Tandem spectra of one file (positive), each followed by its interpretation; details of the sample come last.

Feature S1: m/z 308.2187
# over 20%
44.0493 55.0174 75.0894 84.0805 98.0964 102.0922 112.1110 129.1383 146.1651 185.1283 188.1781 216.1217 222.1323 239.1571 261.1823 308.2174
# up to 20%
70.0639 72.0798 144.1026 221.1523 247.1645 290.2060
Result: Precursor loses H2O to 290.2060, C6H10O5 to 146.1651. Small ions: 146.1651 C7H20N3+, 129.1383 C7H17N2+, 112.1110 C7H14N+, 98.0964 C6H12N+, 84.0805 C5H10N+, 72.0798 C4H10N+, 55.0174 C3H3O+, 44.0493 C2H6N+. No confident formula. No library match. RT 0.9 min.

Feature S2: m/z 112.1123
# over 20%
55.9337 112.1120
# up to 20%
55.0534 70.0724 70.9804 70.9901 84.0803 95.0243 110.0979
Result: Composition C7H14N+; not identified further. May be an in-source fragment. RT 0.9 min.

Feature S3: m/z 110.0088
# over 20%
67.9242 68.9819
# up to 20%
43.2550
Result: Tentative composition CH4NO5+. A better scan would help confirm this. Much of the strong signal is not assigned to this ion. RT 0.9 min.

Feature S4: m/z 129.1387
# over 20%
56.0482 58.0653 [C3H8N+ (loss of C4H9N)] 72.0800 [C4H10N+ (loss of C3H7N)] 84.0800 [C5H10N+ (loss of C2H7N)] 100.9536 112.1120 [C7H14N+ (loss of NH3)]
# up to 20%
41.0385 [C3H5+ (loss of C4H12N2)] 45.0331 55.0535 [C4H7+ (loss of C3H10N2)] 68.9804 69.9823 82.0525 84.0434 89.9689 110.0694
Result: Likely formula C7H16N2 ([M+H]+, ion C7H17N2+). A better scan would help confirm this. Confidence 0.92. RT 0.9 min.
Ranked candidates for C7H16N2 [M+H]+: N,N-Dimethyl-N-(4-piperidinyl)amine, CN(C)C1CCNCC1 17%; N-ethylpiperidin-4-amine, CCNC1CCNCC1 3%; other 80%

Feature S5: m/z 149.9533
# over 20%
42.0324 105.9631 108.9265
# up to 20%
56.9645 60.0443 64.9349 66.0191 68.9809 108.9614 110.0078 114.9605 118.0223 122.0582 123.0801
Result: Reads as inorganic or metal-containing ion. Confidence 0.80. RT 0.9 min.

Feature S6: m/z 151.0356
# over 20%
66.0186 68.9817 110.0081 [CH4NO5+ (loss of C2H3N)]
Result: Tentative composition C3H7N2O5+. Another ion of the same compound would help confirm this. Confidence 0.71. RT 0.9 min.

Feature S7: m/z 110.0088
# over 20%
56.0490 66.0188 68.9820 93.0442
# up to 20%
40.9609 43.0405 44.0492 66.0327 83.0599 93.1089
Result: Tentative composition CH4NO5+. A better scan would help confirm this. Much of the strong signal is not assigned to this ion. RT 0.9 min.

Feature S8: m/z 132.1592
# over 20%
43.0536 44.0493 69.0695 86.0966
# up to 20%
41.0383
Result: No confident formula. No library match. RT 1.3 min.

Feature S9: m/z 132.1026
# over 20%
41.0382 [C3H5+ (loss of C3H9NO2)] 43.0534 [C3H7+ (loss of C3H7NO2)] 44.0490 [C2H6N+ (loss of C4H8O2)] 69.0692 [C5H9+ (loss of CH5NO2)] 86.0963 [C5H12N+ (loss of CH2O2)]
# up to 20%
58.0648 [C3H8N+ (loss of C3H6O2)]
Result: Tentatively Isoleucine, CCC(C)C(N)C(=O)O or a related isomer (C6H13NO2, [M+H]+). Likely class: Carboxylic acids and derivatives. Confidence 0.66. RT 1.4 min.
Ranked candidates for C6H13NO2 [M+H]+: Isoleucine, CCC(C)C(N)C(=O)O 66%; Leucine, CC(C)CC(N)C(=O)O 16%; other 18%

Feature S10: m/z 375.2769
# over 20%
72.0801 [C4H10N+] 107.0485 [C7H7O+] 125.0940 153.0893 [C7H11N3O+•] 154.0976 [C7H12N3O+] 190.1228 [C12H16NO+ (loss of C9H19N3O)] 260.1396 [C14H18N3O2+ (loss of C7H17N)]
# up to 20%
55.0536 [C4H7+] 57.0694 [C4H9+] 70.0654 [C4H8N+] 83.0487 [C5H7O+] 86.0965 [C5H12N+] 91.0531 [C7H7+] 98.0833 99.0922 [C5H11N2+] 126.1026 [C6H12N3+] 133.0649 [C9H9O+] 136.0749 [C8H10NO+] 138.1029 [C7H12N3+] 140.0820 [C6H10N3O+] 232.1431 [C13H18N3O+ (loss of C8H17NO)] 288.2078
Result: Tentative composition C21H35N4O2+. A better scan would help confirm this. Confidence 0.71. RT 1.4 min.

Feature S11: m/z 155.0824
# over 20%
70.0648 [C4H8N+ (loss of C3H3NO2)] 82.0649 [C5H8N+ (loss of C2H3NO2)] 155.0815 [precursor]
# up to 20%
55.0174 67.0534 [C5H7+ (loss of C2H4N2O2)] 72.9363 85.0391 99.0079 99.0916 [C5H11N2+ (loss of C2O2)] 127.0871 [C6H11N2O+ (loss of CO)]
Result: [M+H]+ of C7H10N2O2; probably Cyclo-prolylglycine, O=C1NCC(=O)N2CCCC12 or a near isomer. Likely class: Carboxylic acids and derivatives. Confidence 0.87. RT 1.4 min.
Ranked candidates for C7H10N2O2 [M+H]+: Cyclo-prolylglycine, O=C1NCC(=O)N2CCCC12 87%; other 13%

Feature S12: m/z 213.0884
# over 20%
125.0704 [C6H9N2O+ (loss of C3H4O3)]
# up to 20%
70.0646 [C4H8N+ (loss of C5H5NO4)] 153.0663 [C7H9N2O2+ (loss of C2H4O2)] 195.0763 [C9H11N2O3+ (loss of H2O)]
Result: Tentatively O=C(O)CC1NC(=O)C2CCCN2C1=O or a related isomer (C9H12N2O4, [M+H]+). Confidence 0.56. RT 1.5 min.
Ranked candidates for C9H12N2O4 [M+H]+: O=C(O)CC1NC(=O)C2CCCN2C1=O 56%; other 44%

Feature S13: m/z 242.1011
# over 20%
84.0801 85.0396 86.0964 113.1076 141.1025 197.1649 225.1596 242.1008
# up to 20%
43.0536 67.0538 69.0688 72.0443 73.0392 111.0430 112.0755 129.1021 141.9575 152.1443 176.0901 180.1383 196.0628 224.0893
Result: Likely formula C9H17NO5 ([M+Na]+, ion C9H17NNaO5+). Much of the strong signal is not assigned to this ion. RT 1.5 min.

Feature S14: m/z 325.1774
# over 20%
100.0751 [C5H10NO+] 120.0806 [C8H10N+] 142.0856 [C7H12NO2+ (loss of C9H13NO3)] 160.0968 [C7H14NO3+ (loss of C9H11NO2)] 166.0865 [C9H12NO2+ (loss of C7H13NO3)]
Result: Likely formula C16H25N2O5 ([M]+, ion C16H25N2O5+). Likely class: Carboxylic acids and derivatives. A better scan would help confirm this. Confidence 0.90. RT 1.6 min.
Ranked candidates for C16H25N2O5 [M]+: C[N+](C)(C)CC(O)CC(=O)NC(Cc1ccc(O)cc1)C(=O)O (in silico) 20%; other 80%

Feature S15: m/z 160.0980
# over 20%
41.0384 [C3H5+ (loss of C4H9NO3)] 43.0170 [C2H3O+ (loss of C5H11NO2)] 44.0129 [CH2NO+ (loss of C6H12O2)] 55.0537 [C4H7+ (loss of C3H7NO3)] 56.0491 [C3H6N+ (loss of C4H8O3)] 100.0751 [C5H10NO+ (piece *CCCNC(C)=O)]
# up to 20%
44.0497 [C2H6N+ (loss of C5H8O3)] 45.0325 [C2H5O+ (loss of C5H9NO2)] 53.0379 [C4H5+ (loss of C3H9NO3)] 54.0333 55.0176 [C3H3O+ (loss of C4H11NO2)] 56.9645 57.0692 [C4H9+ (loss of C3H5NO3)] 59.0363 59.0489 [C3H7O+ (loss of C4H7NO2)] 60.0441 82.0651 [C5H8N+ (loss of C2H6O3)]
Result: Likely C2:0 N-Acyl 5-aminovaleric acid, CC(=O)NCCCCC(=O)O (C7H13NO3, [M+H]+). Confidence 0.77. RT 1.6 min.
Ranked candidates for C7H13NO3 [M+H]+: C2:0 N-Acyl 5-aminovaleric acid, CC(=O)NCCCCC(=O)O 77%; other 23%

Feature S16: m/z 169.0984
# over 20%
44.0491 [C2H6N+ (loss of C6H7NO2)] 70.0645 [C4H8N+ (loss of C4H5NO2)]
# up to 20%
43.0531 [C3H7+ (loss of C5H6N2O2)] 44.0129 68.0488 72.0443 [C3H6NO+ (loss of C5H7NO)] 98.0591 [C5H8NO+ (loss of C3H5NO)]
Result: Tentatively Cyclo(-Ala-Pro), CC1N=C(O)C2CCCN2C1=O (C8H12N2O2, [M+H]+). Likely class: Carboxylic acids and derivatives. Confidence 0.66. RT 1.6 min.
Ranked candidates for C8H12N2O2 [M+H]+: Cyclo(-Ala-Pro), CC1N=C(O)C2CCCN2C1=O 66%; other 34%

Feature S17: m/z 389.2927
# over 20%
70.0646 [C4H8N+] 72.0799 [C4H10N+] 98.0828 107.0485 [C7H7O+] 136.0748 [C8H10NO+] 153.0886 [C7H11N3O+•] 154.0973 [C7H12N3O+] 260.1391 [C14H18N3O2+ (loss of C8H19N)]
# up to 20%
69.0691 [C5H9+] 74.0591 [C3H8NO+] 84.0435 [C4H6NO+] 86.0965 [C5H12N+] 91.0539 [C7H7+] 97.0643 [C6H9O+] 102.0549 [C4H8NO2+] 116.0698 [C5H10NO2+] 119.0491 [C8H7O+] 119.0880 152.0337 167.1046 199.0854 [C12H11N2O+ (loss of C10H26N2O)] 204.1391
Result: Tentative composition C22H37N4O2+. A better scan would help confirm this. Confidence 0.78. RT 1.8 min.

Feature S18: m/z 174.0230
# over 20%
111.9846 [C4H2NOS+ (loss of C2H6O2)] 138.0002 [C6H4NOS+ (loss of 2 H2O)] 156.0107 [C6H6NO2S+ (loss of H2O)]
# up to 20%
45.0324 [C2H5O+ (loss of C4H3NO2S)] 56.9784 [C2HS+ (loss of C4H7NO3)] 83.9899 [C3H2NS+ (loss of C3H6O3)] 110.0050 [C5H4NS+ (loss of CH2O2 + H2O)]
Result: Likely 2-(1-hydroxyethyl)-1,3-thiazole-4-carboxylic acid, CC(O)c1nc(C(=O)O)cs1 (C6H7NO3S, [M+H]+). Likely class: Azoles. Confidence 0.77. RT 1.8 min.
Ranked candidates for C6H7NO3S [M+H]+: 2-(1-hydroxyethyl)-1,3-thiazole-4-carboxylic acid, CC(O)c1nc(C(=O)O)cs1 77%; other 23%

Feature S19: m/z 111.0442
# over 20%
55.0176 [C3H3O+ (loss of C3H4O)] 83.0123 [C4H3O2+ (loss of C2H4)]
Result: Tentative composition C6H7O2+. Confidence 0.50. RT 1.9 min.

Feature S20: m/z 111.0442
# over 20%
53.0023 [C3HO+ (loss of C3H6O)] 55.0177 [C3H3O+ (loss of C3H4O)]
# up to 20%
41.0215
Result: Tentative composition C6H7O2+. Confidence 0.61. RT 1.9 min.
Ranked candidates for C6H6O2 [M+H]+: 2-Acetylfuran, CC(=O)c1ccco1 17%; other 83%

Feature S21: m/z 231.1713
# over 20%
55.0537 [C4H7+ (loss of C7H16N2O3)] 72.0803 [C4H10N+ (loss of C7H13NO3)]
# up to 20%
57.0566 86.0963
Result: Tentatively Valylleucine, CC(C)CC(NC(=O)C(N)C(C)C)C(=O)O or a related isomer (C11H22N2O3, [M+H]+). Likely class: Carboxylic acids and derivatives. Confidence 0.60. RT 2.0 min.
Ranked candidates for C11H22N2O3 [M+H]+: Valylleucine, CC(C)CC(NC(=O)C(N)C(C)C)C(=O)O 60%; ValylIsoleucine, CCC(C)C(NC(=O)C(N)C(C)C)C(=O)O 4%; other 36%

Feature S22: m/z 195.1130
# over 20%
70.0644 [C4H8N+ (loss of C6H7NO2)] 98.0593 [C5H8NO+ (loss of C5H7NO)] 195.1120 [precursor]
# up to 20%
137.0229
Result: Tentatively O=C1C2CCCN2C(=O)C2CCCN12 or a related isomer (C10H14N2O2, [M+H]+). Confidence 0.68. RT 2.1 min.
Ranked candidates for C10H14N2O2 [M+H]+: O=C1C2CCCN2C(=O)C2CCCN12 68%; other 32%

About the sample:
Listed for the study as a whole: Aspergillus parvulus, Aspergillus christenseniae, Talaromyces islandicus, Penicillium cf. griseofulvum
Mass spectrometer: 6545 Q-TOF LC/MS
Title: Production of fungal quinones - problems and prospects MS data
